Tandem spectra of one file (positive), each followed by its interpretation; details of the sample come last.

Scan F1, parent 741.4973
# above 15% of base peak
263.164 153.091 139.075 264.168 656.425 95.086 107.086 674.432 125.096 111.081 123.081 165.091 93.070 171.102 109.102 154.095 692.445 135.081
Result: Likely formula C40H66O11 ([M+NH4]+, ion C40H70NO11+). What was isolated is the M+1 isotope of that ion. Estimated probability 0.79. Elutes at 919 s.

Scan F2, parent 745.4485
# above 15% of base peak
125.096 [C8H13O+] 107.086 [C8H11+] 660.445 [C35H64O11+•] 149.096 [C10H13O+] 126.100 123.081 [C8H11O+] 153.091 [C9H13O2+] 150.099 678.456 108.089 167.107 [C10H15O2+] 745.443 [C40H66NaO11+ precursor] 154.094 95.086 [C7H11+] 642.435 124.084 109.101 [C8H13+] 135.080 [C9H11O+]
Result: Likely formula C40H66O11 ([M+Na]+, ion C40H66NaO11+). Another ion of the same compound would help confirm this. Estimated probability 0.83. Elutes at 921 s.

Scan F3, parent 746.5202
# above 15% of base peak
125.096 [C8H13O+] 107.086 [C8H11+] 661.447 [C42H61O6+ loss of CH11NO3] 126.100 149.096 [C10H13O+] 150.099 108.089 123.081 [C8H11O+] 679.459 [C42H63O7+ loss of CH9NO2] 153.091 [C9H13O2+] 95.086 [C7H11+] 154.095 124.084 643.435 [C42H59O5+ loss of CH13NO4] 168.110 121.102 [C9H13+] 81.070 [C6H9+] 167.107 [C10H15O2+]
Result: Best ion formula, uncertain: C43H72NO9+. Estimated probability 0.51. Elutes at 922 s.

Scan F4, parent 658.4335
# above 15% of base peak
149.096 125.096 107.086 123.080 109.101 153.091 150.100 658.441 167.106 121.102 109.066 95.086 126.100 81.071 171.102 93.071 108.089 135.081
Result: By mass alone: 171.102 C9H15O3+, 149.096 C10H13O+, 135.081 C9H11O+, 125.096 C8H13O+, 123.080 C8H11O+, 121.102 C9H13+, 109.101 C8H13+, 109.066 C7H9O+, 107.086 C8H11+, 93.071 C7H9+. Formula: undetermined. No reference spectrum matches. Elutes at 928 s.

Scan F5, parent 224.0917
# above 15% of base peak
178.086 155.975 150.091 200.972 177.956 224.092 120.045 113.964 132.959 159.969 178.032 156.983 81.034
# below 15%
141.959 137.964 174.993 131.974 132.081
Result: Likely formula C11H13NO4 ([M+H]+, ion C11H14NO4+). Much of the strong signal is not assigned to this ion. Elutes at 936 s.

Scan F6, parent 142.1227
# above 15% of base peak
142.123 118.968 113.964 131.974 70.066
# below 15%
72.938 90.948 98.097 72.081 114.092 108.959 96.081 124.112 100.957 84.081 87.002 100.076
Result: Best ion formula, uncertain: C8H16NO+. Elutes at 943 s.

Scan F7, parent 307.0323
# above 15% of base peak
113.035 [C4H5N2O2+ loss of C5H7O6P] 195.005 [C5H8O6P+ loss of C4H4N2O2] 307.032 [C9H12N2O8P+ precursor] 98.985 [H4O4P+] 136.039 [C7H6NO2+ loss of C2H6NO6P] 179.045 [C8H7N2O3+ loss of CH5O5P]
# below 15%
97.029 [C5H5O2+] 148.039 [C8H6NO2+ loss of CH6NO6P] 164.995 [C4H6O5P+ loss of C5H6N2O3] 85.029 [C4H5O2+] 70.029 [C3H4NO+] 108.045 [C6H6NO+ loss of C3H6NO7P] 213.016 [C5H10O7P+ loss of C4H2N2O] 209.056 96.008
Result: Likely formula C9H11N2O8P ([M+H]+, ion C9H12N2O8P+). Estimated probability 0.71. Elutes at 943 s.
Chance of each structure for C9H11N2O8P [M+H]+: O=C1CC2OCC3OC(C4OP(=O)(O)OC34)N2C(=O)N1 (0.11); O=c1ccn2c(n1)OC1C(OP(=O)(O)O)C(CO)OC12 (in silico) (0.04); none of these (0.85)

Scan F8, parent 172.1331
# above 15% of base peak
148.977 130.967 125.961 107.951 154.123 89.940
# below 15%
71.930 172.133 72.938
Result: The ion is C9H18NO2+. Much of the strong signal is not assigned to this ion. Elutes at 944 s.

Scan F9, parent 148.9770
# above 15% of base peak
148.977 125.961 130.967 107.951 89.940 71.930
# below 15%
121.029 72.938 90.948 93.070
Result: Likely inorganic or metal-containing ion. Estimated probability 0.80. Elutes at 945 s.

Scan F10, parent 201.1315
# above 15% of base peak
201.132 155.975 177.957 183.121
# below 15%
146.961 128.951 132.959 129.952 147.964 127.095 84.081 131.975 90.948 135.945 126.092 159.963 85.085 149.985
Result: Neutral losses: H2O to 183.121. Formula: undetermined. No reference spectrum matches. Elutes at 947 s.

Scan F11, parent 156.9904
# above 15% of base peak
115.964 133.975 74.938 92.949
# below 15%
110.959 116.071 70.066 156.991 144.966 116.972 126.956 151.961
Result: Likely inorganic or metal-containing ion. Estimated probability 0.80. Elutes at 948 s.

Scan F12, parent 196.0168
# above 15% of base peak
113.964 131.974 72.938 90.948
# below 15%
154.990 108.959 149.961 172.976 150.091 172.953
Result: Likely inorganic or metal-containing ion. Estimated probability 0.80. Elutes at 949 s.

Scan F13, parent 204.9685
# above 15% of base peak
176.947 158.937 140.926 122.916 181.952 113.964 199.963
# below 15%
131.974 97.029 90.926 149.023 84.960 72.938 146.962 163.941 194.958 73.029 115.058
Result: Likely inorganic or metal-containing ion. Estimated probability 0.80. Elutes at 951 s.

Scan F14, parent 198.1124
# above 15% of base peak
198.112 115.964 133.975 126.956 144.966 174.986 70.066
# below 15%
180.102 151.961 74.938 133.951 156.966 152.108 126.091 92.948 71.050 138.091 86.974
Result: Best ion formula, uncertain: C10H16NO3+. Much of the strong signal is not assigned to this ion. Elutes at 953 s.

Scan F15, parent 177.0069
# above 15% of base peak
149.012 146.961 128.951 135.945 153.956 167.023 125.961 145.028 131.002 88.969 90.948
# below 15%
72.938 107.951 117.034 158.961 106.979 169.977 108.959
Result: Likely inorganic or metal-containing ion. Estimated probability 0.80. Elutes at 956 s.

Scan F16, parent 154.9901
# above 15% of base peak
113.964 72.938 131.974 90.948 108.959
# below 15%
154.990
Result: Likely inorganic or metal-containing ion. Estimated probability 0.80. Elutes at 959 s.

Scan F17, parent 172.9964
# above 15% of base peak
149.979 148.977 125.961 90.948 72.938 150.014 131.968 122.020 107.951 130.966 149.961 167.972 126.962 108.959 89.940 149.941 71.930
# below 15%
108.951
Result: Likely inorganic or metal-containing ion. Estimated probability 0.80. Elutes at 960 s.

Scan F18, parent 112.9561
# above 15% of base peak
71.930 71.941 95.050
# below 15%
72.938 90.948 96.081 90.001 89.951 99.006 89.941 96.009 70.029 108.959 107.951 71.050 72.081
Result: Likely inorganic or metal-containing ion. Estimated probability 0.80. Elutes at 961 s.

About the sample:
Sample metadata: run type: blank
Project: Streptomyces clavuligerus Lab
